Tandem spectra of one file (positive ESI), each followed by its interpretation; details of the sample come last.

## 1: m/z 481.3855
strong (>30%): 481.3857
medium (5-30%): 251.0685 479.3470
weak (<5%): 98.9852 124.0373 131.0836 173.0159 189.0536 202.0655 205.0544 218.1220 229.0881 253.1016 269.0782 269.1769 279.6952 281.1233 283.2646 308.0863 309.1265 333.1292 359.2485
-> Ion formula probably C27H54NaO5+. Another ion of the same compound would help confirm this. Retention time: 617 s.

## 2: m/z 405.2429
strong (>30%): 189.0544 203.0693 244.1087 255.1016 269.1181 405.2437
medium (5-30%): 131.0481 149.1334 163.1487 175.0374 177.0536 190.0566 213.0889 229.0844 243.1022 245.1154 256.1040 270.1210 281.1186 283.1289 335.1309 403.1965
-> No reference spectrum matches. No confident formula. Retention time: 615 s.

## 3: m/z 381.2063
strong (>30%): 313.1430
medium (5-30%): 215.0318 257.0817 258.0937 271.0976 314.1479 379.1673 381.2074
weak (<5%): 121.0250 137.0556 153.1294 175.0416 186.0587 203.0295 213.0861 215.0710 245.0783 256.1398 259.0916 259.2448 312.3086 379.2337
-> Ion C24H29O4+, likely [M+H]+ of C24H28O4; structure open. A better scan would help confirm this. Retention time: 612 s.
Assigned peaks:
- 381.2074: C24H29O4+ precursor
- 313.1430: C19H21O4+ (C5H8 lost)
- 257.0817: C15H13O4+ (C9H16 lost)

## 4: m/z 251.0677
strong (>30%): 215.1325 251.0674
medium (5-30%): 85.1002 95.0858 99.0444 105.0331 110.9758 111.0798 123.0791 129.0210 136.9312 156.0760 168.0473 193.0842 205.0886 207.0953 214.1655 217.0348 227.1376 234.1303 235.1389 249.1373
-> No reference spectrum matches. No confident formula. Small ions: 99.0444 C5H7O2+, 95.0858 C7H11+. Retention time: 611 s.

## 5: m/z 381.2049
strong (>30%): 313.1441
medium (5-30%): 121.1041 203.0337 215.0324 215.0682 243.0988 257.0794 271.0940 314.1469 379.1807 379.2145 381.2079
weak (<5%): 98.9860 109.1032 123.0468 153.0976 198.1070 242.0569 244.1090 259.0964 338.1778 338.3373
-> Ion C24H29O4+, likely [M+H]+ of C24H28O4; structure open. A better scan would help confirm this. Retention time: 611 s.
Assigned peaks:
- 381.2079: C24H29O4+ precursor
- 313.1441: C19H21O4+ (C5H8 lost)
- 259.0964: C15H15O4+ (C9H14 lost)
- 203.0337: C11H7O4+ (C13H22 lost)

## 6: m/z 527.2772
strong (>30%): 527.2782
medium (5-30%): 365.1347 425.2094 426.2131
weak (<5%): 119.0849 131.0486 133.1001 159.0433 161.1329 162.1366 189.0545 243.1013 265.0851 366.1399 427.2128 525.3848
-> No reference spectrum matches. No confident formula. Small ions: 161.1329 C12H17+, 119.0849 C9H11+. Retention time: 612 s.

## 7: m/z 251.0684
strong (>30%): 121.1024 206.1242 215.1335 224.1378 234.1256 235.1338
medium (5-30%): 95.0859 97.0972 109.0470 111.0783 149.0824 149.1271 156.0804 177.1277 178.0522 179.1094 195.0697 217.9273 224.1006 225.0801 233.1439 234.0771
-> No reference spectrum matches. No confident formula. Small ions: 149.0824 C7H9N4+, 95.0859 C7H11+. Retention time: 612 s.

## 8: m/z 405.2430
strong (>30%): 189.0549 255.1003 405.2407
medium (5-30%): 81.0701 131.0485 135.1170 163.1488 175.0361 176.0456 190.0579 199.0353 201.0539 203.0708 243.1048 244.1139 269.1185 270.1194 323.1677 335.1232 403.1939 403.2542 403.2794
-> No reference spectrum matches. No confident formula. Small ions: 135.1170 C10H15+, 81.0701 C6H9+. Retention time: 616 s.

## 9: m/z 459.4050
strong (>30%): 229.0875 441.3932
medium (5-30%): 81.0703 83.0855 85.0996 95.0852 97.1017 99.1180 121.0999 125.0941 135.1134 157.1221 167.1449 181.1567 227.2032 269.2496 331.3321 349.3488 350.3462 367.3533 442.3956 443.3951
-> Ion formula probably C27H55O5+. Another ion of the same compound would help confirm this. Retention time: 618 s.
Assigned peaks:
- 441.3932: C27H53O4+ (H2O lost)
- 157.1221: C9H17O2+
- 97.1017: C7H13+
- 95.0852: C7H11+
- 83.0855: C6H11+
- 81.0703: C6H9+

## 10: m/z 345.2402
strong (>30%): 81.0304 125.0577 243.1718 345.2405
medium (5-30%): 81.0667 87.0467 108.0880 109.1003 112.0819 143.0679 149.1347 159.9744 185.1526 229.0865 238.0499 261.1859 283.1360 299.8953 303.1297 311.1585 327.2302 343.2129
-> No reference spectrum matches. No confident formula. Losses from the precursor: H2O to 327.2302. Retention time: 611 s.

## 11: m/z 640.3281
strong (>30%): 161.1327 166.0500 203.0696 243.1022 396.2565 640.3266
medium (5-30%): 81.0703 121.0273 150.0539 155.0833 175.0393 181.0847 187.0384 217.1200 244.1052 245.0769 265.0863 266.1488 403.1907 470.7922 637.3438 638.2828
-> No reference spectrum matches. No confident formula. Small ions: 161.1327 C12H17+, 81.0703 C6H9+. Retention time: 612 s.

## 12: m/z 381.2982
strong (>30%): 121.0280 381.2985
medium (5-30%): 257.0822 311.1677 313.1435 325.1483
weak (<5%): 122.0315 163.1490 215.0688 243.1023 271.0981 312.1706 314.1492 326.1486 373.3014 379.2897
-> Composition C21H42NaO4+; not identified further. Another ion of the same compound would help confirm this. Retention time: 616 s.

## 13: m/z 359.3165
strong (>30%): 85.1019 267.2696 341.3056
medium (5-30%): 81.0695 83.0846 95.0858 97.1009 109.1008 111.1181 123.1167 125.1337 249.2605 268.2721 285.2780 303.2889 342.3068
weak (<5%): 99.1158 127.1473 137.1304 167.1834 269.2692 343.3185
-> Likely the lipid MG 18:0 (C21H42O4, [M+H]+). Retention time: 615 s.
Assigned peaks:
- 341.3056: C21H41O3+ (H2O lost)
- 303.2889: C18H39O3+ (C3H4O lost)
- 285.2780: C18H37O2+ (C3H6O2 lost)
- 123.1167: C9H15+
- 109.1008: C8H13+
- 97.1009: C7H13+
- 95.0858: C7H11+
- 85.1019: C6H13+
- 83.0846: C6H11+
- 81.0695: C6H9+

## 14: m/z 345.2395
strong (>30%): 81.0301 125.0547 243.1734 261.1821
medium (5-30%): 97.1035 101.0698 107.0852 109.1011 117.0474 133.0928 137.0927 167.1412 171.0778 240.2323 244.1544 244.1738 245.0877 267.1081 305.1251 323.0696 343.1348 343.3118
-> Ion formula probably C20H34NaO3+. A better scan would help confirm this. Retention time: 619 s.

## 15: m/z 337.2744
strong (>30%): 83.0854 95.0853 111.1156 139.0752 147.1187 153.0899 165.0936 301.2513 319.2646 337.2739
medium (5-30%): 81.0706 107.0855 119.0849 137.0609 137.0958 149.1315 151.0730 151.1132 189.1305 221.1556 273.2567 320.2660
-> Composition C21H37O3+; not identified further. A better scan would help confirm this. Retention time: 613 s.

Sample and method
Sample origin: Citrus sinensis
Instrument: maXis 4G
Preparation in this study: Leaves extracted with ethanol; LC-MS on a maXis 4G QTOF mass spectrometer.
Extract: ethanol
Method: maXis 4G LC-MS
Material: leaf
Data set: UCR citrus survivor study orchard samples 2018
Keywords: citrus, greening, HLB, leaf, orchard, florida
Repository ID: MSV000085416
